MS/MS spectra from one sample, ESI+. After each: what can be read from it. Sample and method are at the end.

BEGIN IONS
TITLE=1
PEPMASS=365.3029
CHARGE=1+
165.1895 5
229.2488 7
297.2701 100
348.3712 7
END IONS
Best ion formula, uncertain: C23H41O3+. A better scan would help confirm this. Retention 30.7 min.

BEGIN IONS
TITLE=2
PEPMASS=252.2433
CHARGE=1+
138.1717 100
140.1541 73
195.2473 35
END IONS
Composition C15H30N3+; not identified further. A better scan would help confirm this. Some main peaks are unassigned, so the spectrum may be mixed. Retention 29.9 min.

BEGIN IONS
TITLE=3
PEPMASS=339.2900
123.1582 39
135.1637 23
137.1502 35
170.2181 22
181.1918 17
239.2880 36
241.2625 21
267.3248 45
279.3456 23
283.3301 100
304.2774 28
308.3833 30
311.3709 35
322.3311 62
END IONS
Best ion formula, uncertain: C21H39O3+. A better scan would help confirm this. Some main peaks are unassigned, so the spectrum may be mixed. Retention 29.8 min.

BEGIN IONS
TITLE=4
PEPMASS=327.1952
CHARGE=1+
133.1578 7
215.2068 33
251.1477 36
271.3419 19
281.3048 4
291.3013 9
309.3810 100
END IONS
Composition C21H27O3+; not identified further. A better scan would help confirm this. Retention 30.0 min.

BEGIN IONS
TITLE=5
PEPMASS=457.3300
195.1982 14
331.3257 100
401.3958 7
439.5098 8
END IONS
Best ion formula, uncertain: C29H45O4+. A better scan would help confirm this. Some main peaks are unassigned, so the spectrum may be mixed. Retention 30.4 min.

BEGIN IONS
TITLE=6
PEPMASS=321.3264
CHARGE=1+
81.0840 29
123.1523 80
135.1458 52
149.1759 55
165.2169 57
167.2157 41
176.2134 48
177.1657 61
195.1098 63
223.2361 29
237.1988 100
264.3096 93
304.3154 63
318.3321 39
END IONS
Best ion formula, uncertain: C21H41N2+. A better scan would help confirm this. Some main peaks are unassigned, so the spectrum may be mixed. Retention 30.9 min.

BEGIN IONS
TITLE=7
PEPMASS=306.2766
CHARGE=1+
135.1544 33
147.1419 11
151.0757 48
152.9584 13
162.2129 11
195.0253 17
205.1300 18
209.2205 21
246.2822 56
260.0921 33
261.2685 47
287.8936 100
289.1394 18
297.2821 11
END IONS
Best ion formula, uncertain: C18H37NNaO+. Another ion of the same compound would help confirm this. Some main peaks are unassigned, so the spectrum may be mixed. Retention 30.6 min.

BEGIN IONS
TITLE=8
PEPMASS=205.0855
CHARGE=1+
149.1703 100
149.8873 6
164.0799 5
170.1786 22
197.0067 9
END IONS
Best ion formula, uncertain: C12H13O3+. Some main peaks are unassigned, so the spectrum may be mixed. Retention 31.0 min.

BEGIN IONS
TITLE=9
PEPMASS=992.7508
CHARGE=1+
97.1012 7 C7H13+
111.1169 7 C8H15+
117.0907 18 C6H13O2+
131.0697 7 C6H11O3+
133.0858 100 C6H13O3+
177.1119 28 C8H17O4+
END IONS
Likely formula C50H102O17 ([M+NH4]+, ion C50H106NO17+). Estimated probability 0.89. Retention 30.8 min.
Possible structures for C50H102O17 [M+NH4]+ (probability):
- CCCCCCCCCCCCCCCCCCOCCOCCOCCOCCOCCOCCOCCOCCOCCOCCOCCOCCOCCOCCOCCOCCO, p=0.50
- CC(C)CCCCCCCCCCCCCCCOCCOCCOCCOCCOCCOCCOCCOCCOCCOCCOCCOCCOCCOCCOCCOCCO, p=0.05
- other, p=0.45

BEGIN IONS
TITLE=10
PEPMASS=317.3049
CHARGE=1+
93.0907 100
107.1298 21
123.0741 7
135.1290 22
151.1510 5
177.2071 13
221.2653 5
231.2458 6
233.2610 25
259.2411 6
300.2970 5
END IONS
Best ion formula, uncertain: C19H41O3+. A better scan would help confirm this. Some main peaks are unassigned, so the spectrum may be mixed. Retention 29.8 min.

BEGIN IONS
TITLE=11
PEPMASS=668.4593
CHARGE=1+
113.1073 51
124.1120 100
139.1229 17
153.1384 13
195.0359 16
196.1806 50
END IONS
Fragments with one fitting formula: 153.1384 C9H17N2+, 139.1229 C8H15N2+, 124.1120 C8H14N+, 113.1073 C6H13N2+. Formula candidates: C34H62N5O8+ 0.12. Retention 30.2 min.

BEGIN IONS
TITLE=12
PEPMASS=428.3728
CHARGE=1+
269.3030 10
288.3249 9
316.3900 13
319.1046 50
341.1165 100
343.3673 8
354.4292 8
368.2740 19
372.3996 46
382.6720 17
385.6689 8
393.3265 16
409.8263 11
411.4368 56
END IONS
Best ion formula, uncertain: C25H50NO4+. Some main peaks are unassigned, so the spectrum may be mixed. Retention 29.7 min.

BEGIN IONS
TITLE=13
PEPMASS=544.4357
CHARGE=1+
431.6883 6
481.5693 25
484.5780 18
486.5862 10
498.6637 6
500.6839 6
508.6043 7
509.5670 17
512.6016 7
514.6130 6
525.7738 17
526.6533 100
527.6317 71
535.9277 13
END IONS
Best ion formula, uncertain: C34H58NO4+. A better scan would help confirm this. Retention 30.5 min.

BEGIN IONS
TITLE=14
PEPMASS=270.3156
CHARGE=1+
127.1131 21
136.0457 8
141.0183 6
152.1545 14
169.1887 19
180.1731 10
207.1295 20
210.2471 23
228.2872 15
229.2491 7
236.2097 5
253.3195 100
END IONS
Composition C18H40N+; not identified further. Some main peaks are unassigned, so the spectrum may be mixed. Retention 30.9 min.

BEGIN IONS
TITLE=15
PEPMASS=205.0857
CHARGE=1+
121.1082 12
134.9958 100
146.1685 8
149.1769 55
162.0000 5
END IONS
Composition C12H13O3+; not identified further. A better scan would help confirm this. Some main peaks are unassigned, so the spectrum may be mixed. Retention 29.9 min.

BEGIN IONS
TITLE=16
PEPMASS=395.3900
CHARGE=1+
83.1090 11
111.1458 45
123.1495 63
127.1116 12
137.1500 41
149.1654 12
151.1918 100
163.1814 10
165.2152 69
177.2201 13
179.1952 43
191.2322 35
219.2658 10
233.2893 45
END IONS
Composition C26H51O2+; not identified further. A better scan would help confirm this. Some main peaks are unassigned, so the spectrum may be mixed. Retention 30.8 min.

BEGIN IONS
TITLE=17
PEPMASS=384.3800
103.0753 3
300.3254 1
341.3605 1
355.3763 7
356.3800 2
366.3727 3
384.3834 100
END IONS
Best ion formula, uncertain: C24H50NO2+. Retention 30.0 min.

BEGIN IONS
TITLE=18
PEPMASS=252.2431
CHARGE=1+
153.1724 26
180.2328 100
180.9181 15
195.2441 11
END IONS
Composition C15H30N3+; not identified further. A better scan would help confirm this. Some main peaks are unassigned, so the spectrum may be mixed. Retention 31.0 min.

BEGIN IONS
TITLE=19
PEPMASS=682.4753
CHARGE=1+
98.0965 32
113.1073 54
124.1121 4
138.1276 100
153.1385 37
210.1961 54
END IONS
Fragments with one fitting formula: 153.1385 C9H17N2+, 138.1276 C9H16N+, 113.1073 C6H13N2+, 98.0965 C6H12N+. Retention 30.2 min.

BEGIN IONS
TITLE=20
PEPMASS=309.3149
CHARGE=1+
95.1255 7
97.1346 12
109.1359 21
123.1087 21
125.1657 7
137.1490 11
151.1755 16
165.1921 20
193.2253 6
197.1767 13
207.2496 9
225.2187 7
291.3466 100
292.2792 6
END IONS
Composition C21H41O+; not identified further. A better scan would help confirm this. Some main peaks are unassigned, so the spectrum may be mixed. Retention 29.7 min.

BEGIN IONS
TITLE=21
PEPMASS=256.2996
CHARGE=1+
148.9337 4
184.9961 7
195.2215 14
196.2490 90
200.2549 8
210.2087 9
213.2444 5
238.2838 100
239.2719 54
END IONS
Best ion formula, uncertain: C17H38N+. Some main peaks are unassigned, so the spectrum may be mixed. Retention 30.0 min.

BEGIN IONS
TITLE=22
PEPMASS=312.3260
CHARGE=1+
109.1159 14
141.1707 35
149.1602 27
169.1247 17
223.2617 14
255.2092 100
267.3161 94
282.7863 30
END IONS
Best ion formula, uncertain: C20H42NO+. Some main peaks are unassigned, so the spectrum may be mixed. Retention 30.6 min.

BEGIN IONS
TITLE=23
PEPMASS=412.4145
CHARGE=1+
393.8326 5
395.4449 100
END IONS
Best ion formula, uncertain: C26H54NO2+. Some main peaks are unassigned, so the spectrum may be mixed. Retention 30.9 min.

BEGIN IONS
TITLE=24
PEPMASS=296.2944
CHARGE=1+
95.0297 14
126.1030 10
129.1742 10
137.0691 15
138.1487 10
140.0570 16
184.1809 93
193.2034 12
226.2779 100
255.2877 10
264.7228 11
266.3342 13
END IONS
Best ion formula, uncertain: C19H38NO+. A better scan would help confirm this. Some main peaks are unassigned, so the spectrum may be mixed. Retention 29.8 min.

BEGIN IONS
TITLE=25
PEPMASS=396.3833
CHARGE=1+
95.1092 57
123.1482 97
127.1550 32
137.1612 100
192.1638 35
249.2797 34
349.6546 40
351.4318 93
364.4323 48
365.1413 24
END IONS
Best ion formula, uncertain: C25H50NO2+. A better scan would help confirm this. Some main peaks are unassigned, so the spectrum may be mixed. Retention 30.7 min.

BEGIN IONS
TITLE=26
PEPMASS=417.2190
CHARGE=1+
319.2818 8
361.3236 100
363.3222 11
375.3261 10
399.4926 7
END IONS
Best ion formula, uncertain: C23H33N2O3S+. Some main peaks are unassigned, so the spectrum may be mixed. Retention 30.1 min.

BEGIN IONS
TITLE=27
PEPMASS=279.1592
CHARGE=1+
149.0232 100 C8H5O3+
END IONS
[M+H]+ of C16H22O4; a weak lead is Dibutyl phthalate, CCCCOC(=O)c1ccccc1C(=O)OCCCC or something close to it. Class: Benzene and substituted derivatives. Estimated probability 0.51. Retention 30.6 min.
Possible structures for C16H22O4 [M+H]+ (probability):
- Dibutyl phthalate, CCCCOC(=O)c1ccccc1C(=O)OCCCC, p=0.51
- Diisobutyl phthalate, CC(C)COC(=O)c1ccccc1C(=O)OCC(C)C, p=0.07
- MEHP, CCCCC(CC)COC(=O)c1ccccc1C(=O)O, p=0.05
- other, p=0.37

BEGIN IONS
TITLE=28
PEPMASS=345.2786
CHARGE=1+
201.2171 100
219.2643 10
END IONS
Composition C23H37O2+; not identified further. A better scan would help confirm this. Some main peaks are unassigned, so the spectrum may be mixed. Retention 29.8 min.

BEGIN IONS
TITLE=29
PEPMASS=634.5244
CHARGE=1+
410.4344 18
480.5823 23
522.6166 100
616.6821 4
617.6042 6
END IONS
Reads as inorganic or metal-containing ion. A better scan would help confirm this. Estimated probability 0.78. Retention 30.1 min.

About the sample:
Organism: Homo sapiens
Acquired on: LTQ Orbitrap Velos
Material: primary human airway epithelial cells
Treatment: mock infection
Time: 24 h
Method: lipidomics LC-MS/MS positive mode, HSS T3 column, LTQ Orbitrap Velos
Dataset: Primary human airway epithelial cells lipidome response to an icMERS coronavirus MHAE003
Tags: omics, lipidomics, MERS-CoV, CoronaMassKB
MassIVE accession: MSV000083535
